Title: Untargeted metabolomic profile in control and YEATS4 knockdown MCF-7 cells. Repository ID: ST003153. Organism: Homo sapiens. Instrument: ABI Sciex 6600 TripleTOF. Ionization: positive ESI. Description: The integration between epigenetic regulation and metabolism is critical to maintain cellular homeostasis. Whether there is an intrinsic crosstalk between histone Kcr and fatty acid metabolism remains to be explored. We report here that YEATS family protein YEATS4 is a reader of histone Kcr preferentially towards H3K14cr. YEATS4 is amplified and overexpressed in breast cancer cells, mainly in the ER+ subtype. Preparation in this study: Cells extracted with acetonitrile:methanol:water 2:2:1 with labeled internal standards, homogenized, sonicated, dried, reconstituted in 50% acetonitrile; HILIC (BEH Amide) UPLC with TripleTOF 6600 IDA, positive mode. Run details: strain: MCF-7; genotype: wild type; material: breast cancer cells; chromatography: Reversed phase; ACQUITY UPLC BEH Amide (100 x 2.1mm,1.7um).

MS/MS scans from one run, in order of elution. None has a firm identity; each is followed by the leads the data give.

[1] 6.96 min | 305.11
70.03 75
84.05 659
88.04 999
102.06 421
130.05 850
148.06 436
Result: Likely formula C10H16N4O7 ([M+H]+, ion C10H17N4O7+).

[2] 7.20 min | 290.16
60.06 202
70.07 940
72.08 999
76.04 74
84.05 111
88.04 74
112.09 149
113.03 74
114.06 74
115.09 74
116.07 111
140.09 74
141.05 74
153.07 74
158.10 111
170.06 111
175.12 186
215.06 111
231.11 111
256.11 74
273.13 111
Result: Best ion formula, uncertain: C13H24NO6+. This spectrum alone may not be enough to confirm it. Estimated probability 0.63.

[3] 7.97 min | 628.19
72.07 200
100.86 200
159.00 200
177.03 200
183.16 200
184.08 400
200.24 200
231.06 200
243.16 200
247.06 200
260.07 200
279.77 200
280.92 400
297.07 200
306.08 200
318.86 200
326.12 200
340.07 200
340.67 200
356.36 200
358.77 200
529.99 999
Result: Best ion formula, uncertain: C27H34NO16+. The spectrum may be mixed.

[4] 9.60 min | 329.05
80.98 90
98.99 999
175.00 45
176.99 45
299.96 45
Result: Likely inorganic or metal-containing ion. This scan alone may not settle the call. Estimated probability 0.70.

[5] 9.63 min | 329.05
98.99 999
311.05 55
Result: Likely inorganic or metal-containing ion. This scan alone may not settle the call. Estimated probability 0.72.
